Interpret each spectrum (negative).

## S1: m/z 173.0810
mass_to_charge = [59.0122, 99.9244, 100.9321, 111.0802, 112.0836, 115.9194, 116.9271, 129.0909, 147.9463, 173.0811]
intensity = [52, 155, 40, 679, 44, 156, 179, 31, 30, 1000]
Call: Reads as inorganic or metal-containing ion. A better scan would help confirm this. (p = 0.78). Eluted at 40.9 min. CE 21.5.

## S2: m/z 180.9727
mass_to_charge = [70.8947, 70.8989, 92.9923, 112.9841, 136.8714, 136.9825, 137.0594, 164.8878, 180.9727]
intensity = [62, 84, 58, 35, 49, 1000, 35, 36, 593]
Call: Reads as inorganic or metal-containing ion. (p = 0.80). Eluted at 40.9 min. CE 21.5.

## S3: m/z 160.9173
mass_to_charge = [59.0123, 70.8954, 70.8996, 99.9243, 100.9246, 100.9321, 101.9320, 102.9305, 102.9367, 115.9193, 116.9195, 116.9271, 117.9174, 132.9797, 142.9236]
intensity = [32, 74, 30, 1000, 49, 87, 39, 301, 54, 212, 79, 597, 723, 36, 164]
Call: Reads as inorganic or metal-containing ion. (p = 0.80) The spectrum may be mixed. Eluted at 40.9 min. CE 21.5.

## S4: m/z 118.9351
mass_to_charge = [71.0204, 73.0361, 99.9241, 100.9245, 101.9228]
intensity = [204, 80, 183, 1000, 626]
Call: Reads as inorganic or metal-containing ion. A better scan would help confirm this. (p = 0.78) The spectrum may be mixed. Eluted at 40.9 min. CE 21.5.

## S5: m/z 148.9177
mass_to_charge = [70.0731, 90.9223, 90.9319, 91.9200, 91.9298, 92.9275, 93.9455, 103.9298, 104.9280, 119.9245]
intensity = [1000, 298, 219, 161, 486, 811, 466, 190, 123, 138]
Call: Reads as inorganic or metal-containing ion. (p = 0.80). Eluted at 40.9 min. CE 21.5.

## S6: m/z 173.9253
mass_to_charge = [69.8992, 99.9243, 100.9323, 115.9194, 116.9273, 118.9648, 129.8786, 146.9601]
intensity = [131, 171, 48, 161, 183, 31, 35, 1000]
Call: Reads as inorganic or metal-containing ion. (p = 0.80). Eluted at 40.9 min. CE 21.5.

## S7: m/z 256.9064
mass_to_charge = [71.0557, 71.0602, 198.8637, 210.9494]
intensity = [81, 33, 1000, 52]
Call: Reads as inorganic or metal-containing ion. A better scan would help confirm this. (p = 0.78). Eluted at 40.9 min. CE 21.5.

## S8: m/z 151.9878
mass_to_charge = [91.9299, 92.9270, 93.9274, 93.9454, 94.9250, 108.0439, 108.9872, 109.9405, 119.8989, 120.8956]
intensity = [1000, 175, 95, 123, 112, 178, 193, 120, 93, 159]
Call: Reads as inorganic or metal-containing ion. (p = 0.80). Eluted at 40.9 min. CE 21.5.

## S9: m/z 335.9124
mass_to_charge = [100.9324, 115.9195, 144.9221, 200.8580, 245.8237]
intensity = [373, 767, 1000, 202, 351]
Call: Reads as inorganic or metal-containing ion. (p = 0.80). Eluted at 40.9 min. CE 21.5.

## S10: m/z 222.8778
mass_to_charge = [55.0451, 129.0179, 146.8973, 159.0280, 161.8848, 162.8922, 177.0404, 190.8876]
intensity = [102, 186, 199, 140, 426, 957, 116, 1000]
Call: Reads as inorganic or metal-containing ion. (p = 0.80). Eluted at 40.9 min. CE 21.5.

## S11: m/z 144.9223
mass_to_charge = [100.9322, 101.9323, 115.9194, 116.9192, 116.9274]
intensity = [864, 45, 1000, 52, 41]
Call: Reads as inorganic or metal-containing ion. (p = 0.80). Eluted at 41.0 min. CE 21.5.

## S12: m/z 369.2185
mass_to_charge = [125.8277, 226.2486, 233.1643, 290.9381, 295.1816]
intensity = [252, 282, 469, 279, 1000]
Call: Tentative composition C22H29N2O3-. Eluted at 41.0 min. CE 21.5.

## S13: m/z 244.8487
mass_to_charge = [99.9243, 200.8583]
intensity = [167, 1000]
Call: Reads as inorganic or metal-containing ion. A better scan would help confirm this. (p = 0.78). Eluted at 41.0 min. CE 21.5.

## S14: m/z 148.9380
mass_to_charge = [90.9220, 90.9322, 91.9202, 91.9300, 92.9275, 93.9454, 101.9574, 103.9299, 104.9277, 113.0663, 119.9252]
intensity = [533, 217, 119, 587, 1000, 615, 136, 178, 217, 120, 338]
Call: Reads as inorganic or metal-containing ion. (p = 0.80) The spectrum may be mixed. Eluted at 41.0 min. CE 21.5.

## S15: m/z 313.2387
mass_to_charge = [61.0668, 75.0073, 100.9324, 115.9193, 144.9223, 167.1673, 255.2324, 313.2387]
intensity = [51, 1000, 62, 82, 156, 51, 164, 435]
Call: Likely formula C18H34O4 ([M-H]-, ion C18H33O4-). Much of the strong signal is not assigned to this ion. Eluted at 41.0 min. CE 21.5.

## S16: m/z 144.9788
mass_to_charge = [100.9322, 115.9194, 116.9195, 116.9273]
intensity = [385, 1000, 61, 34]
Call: Reads as inorganic or metal-containing ion. (p = 0.80) The spectrum may be mixed. Eluted at 41.0 min. CE 21.5.

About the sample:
Species: Solanum lycopersicum
Instrument: Thermo Q Exactive Plus Orbitrap
Preparation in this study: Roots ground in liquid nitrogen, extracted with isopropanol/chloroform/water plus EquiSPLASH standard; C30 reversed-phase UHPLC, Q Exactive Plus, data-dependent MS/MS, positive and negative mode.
Strain: Moneymaker
Material: roots
Method: C30 reversed phase, negative mode
Treatment: control (no waterlogging)
Extract: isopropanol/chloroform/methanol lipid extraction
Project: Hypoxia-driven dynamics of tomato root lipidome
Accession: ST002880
